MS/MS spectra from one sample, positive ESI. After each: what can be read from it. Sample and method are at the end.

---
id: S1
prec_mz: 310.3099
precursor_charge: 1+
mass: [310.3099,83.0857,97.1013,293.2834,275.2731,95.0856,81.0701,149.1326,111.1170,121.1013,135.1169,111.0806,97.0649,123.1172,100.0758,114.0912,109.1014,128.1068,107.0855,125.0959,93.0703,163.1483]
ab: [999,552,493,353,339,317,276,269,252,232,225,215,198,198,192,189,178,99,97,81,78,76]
Likely formula C20H39NO ([M+H]+, ion C20H40NO+). Elutes at 353 s.
Peaks:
m/z 81.0701 C6H9+
m/z 83.0857 C6H11+
m/z 93.0703 C7H9+
m/z 95.0856 C7H11+
m/z 97.0649 C6H9O+
m/z 97.1013 C7H13+
m/z 100.0758 C5H10NO+
m/z 107.0855 C8H11+
m/z 109.1014 C8H13+
m/z 111.0806 C7H11O+
m/z 111.1170 C8H15+
m/z 114.0912 C6H12NO+
m/z 121.1013 C9H13+
m/z 123.1172 C9H15+
m/z 125.0959 C8H13O+
m/z 128.1068 C7H14NO+
m/z 135.1169 C10H15+
m/z 149.1326 C11H17+
m/z 163.1483 C12H19+
m/z 275.2731 C20H35+
m/z 293.2834 C20H37O+
m/z 310.3099 C20H40NO+ (precursor)

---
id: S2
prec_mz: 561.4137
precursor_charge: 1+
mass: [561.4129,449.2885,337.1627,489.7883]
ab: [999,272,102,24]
Ion formula probably C32H58NaO6+. Elutes at 398 s.
Structure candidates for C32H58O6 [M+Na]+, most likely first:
trioctyl pent-3-ene-1,2,5-tricarboxylate, CCCCCCCCOC(=O)CC=CC(CC(=O)OCCCCCCCC)C(=O)OCCCCCCCC, p=0.14
not listed, p=0.86
Peaks:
m/z 337.1627 C16H26NaO6+
m/z 449.2885 C24H42NaO6+
m/z 561.4129 C32H58NaO6+ (precursor)

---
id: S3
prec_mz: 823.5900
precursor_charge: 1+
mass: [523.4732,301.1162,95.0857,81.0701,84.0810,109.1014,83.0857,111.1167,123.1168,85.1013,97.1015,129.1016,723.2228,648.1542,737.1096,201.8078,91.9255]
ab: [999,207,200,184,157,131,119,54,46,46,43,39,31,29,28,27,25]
Low-mass fragments fit 111.1167 C8H15+, 109.1014 C8H13+, 95.0857 C7H11+, 84.0810 C5H10N+, 83.0857 C6H11+, 81.0701 C6H9+. Commonly read as 84.0810 (lysine or pipecolate immonium), though other structures fit. No formula scored well. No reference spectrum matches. Elutes at 317 s.

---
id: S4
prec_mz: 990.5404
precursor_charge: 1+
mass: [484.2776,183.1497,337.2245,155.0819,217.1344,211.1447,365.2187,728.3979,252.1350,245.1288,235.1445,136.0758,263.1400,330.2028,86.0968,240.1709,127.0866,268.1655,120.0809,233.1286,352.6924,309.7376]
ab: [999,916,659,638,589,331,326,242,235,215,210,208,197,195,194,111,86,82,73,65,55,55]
Low-mass fragments fit 155.0819 C7H11N2O2+, 120.0809 C8H10N+, 86.0968 C5H12N+. Commonly read as 86.0968 (leucine or isoleucine immonium), though other structures fit. No formula scored well. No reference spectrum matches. Elutes at 178 s.

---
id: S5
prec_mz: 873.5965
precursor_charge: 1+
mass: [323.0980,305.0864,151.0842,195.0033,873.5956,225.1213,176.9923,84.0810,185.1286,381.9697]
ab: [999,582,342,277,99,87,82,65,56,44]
Tentatively CCCCCCCCCCCCCCCC(=O)OCC(COP(=O)(O)OCC(O)COC(=O)C(N)CCCCN)OC(=O)CCCCCCCCCCCCCCC or a related isomer (C44H87N2O11P, [M+Na]+). Class: Glycerophospholipids. Elutes at 464 s.
Structure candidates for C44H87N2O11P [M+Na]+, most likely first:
CCCCCCCCCCCCCCCC(=O)OCC(COP(=O)(O)OCC(O)COC(=O)C(N)CCCCN)OC(=O)CCCCCCCCCCCCCCC, p=0.30
CCC(C)CCCCCCCCCCCCC(=O)OCC(COP(=O)(O)OCC(O)COC(=O)C(N)CCCCN)OC(=O)CCCCCCCCCCC(C)CC, p=0.18
CCCCCCCCCCCCCCCCC(=O)OCC(COP(=O)(O)OCC(O)COC(=O)C(N)CCCCN)OC(=O)CCCCCCCCCCCCCC, p=0.09
not listed, p=0.43
Peaks:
m/z 84.0810 C5H10N+
m/z 151.0842 C6H12N2NaO+
m/z 176.9923 C3H7NaO5P+
m/z 185.1286 C9H17N2O2+
m/z 225.1213 C9H18N2NaO3+
m/z 873.5956 C44H87N2NaO11P+ (precursor)

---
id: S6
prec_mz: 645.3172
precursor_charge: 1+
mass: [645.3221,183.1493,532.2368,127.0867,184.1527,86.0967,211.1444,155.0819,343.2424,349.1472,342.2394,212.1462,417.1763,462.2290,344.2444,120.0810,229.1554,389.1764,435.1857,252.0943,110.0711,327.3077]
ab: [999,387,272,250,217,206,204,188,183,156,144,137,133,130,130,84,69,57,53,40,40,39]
Low-mass fragments fit 120.0810 C8H10N+, 110.0711 C5H8N3+, 86.0967 C5H12N+. Commonly read as 120.0810 (phenylalanine immonium), 86.0967 (leucine or isoleucine immonium), though other structures fit. No formula scored well. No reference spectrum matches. Elutes at 192 s.

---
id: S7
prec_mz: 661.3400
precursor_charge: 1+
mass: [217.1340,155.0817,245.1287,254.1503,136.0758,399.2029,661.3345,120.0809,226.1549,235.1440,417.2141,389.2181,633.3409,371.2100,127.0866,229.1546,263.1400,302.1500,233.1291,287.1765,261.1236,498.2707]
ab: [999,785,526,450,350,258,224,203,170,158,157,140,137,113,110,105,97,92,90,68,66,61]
Ion formula probably C32H49N6O7S+. A better scan would help confirm this. Elutes at 185 s.
Peaks:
m/z 120.0809 C8H10N+
m/z 127.0866 C6H11N2O+
m/z 136.0758 C8H10NO+
m/z 155.0817 C7H11N2O2+
m/z 217.1340 C13H17N2O+
m/z 226.1549 C11H20N3O2+
m/z 229.1546 C11H21N2O3+
m/z 233.1291 C13H17N2O2+
m/z 235.1440 C13H19N2O2+
m/z 245.1287 C14H17N2O2+
m/z 254.1503 C12H20N3O3+
m/z 261.1236 C14H17N2O3+
m/z 263.1400 C14H19N2O3+
m/z 287.1765 C17H23N2O2+
m/z 633.3409 C31H49N6O6S+
m/z 661.3345 C32H49N6O7S+ (precursor)

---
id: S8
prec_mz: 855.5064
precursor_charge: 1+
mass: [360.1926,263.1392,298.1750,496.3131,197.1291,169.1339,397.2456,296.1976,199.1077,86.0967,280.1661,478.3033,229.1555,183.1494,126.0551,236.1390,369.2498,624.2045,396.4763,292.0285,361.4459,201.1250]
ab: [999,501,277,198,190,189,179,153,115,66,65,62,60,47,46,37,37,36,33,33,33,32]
Low-mass fragments fit 169.1339 C9H17N2O+, 86.0967 C5H12N+. No formula scored well. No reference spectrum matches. Elutes at 182 s.

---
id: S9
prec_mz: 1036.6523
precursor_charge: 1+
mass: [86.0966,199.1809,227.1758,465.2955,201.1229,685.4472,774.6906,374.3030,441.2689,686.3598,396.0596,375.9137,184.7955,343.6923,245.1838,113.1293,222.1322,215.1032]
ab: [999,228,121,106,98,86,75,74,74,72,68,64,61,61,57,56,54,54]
Likely formula C52H89N7O14 ([M+H]+, ion C52H90N7O14+). A better scan would help confirm this. Elutes at 332 s.
Peaks:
m/z 86.0966 C5H12N+
m/z 199.1809 C11H23N2O+
m/z 201.1229 C9H17N2O3+
m/z 227.1758 C12H23N2O2+

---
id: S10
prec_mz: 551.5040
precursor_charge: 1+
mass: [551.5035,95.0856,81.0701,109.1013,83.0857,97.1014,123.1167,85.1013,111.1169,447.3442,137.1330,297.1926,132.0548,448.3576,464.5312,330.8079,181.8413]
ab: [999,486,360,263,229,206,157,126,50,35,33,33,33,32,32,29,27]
Ion formula probably C35H67O4+. Class: Glycerolipids. Elutes at 276 s.
Peaks:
m/z 81.0701 C6H9+
m/z 83.0857 C6H11+
m/z 85.1013 C6H13+
m/z 95.0856 C7H11+
m/z 97.1014 C7H13+
m/z 109.1013 C8H13+
m/z 111.1169 C8H15+
m/z 123.1167 C9H15+
m/z 137.1330 C10H17+
m/z 551.5035 C35H67O4+ (precursor)

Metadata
Sample origin: Bacillus subtilis
Mass spectrometer: Q Exactive
Sample: strain: NCBI 3610; genotype: wild type; medium: LB; material: whole cells
Project: Bacilus subtilis fungus interaction II
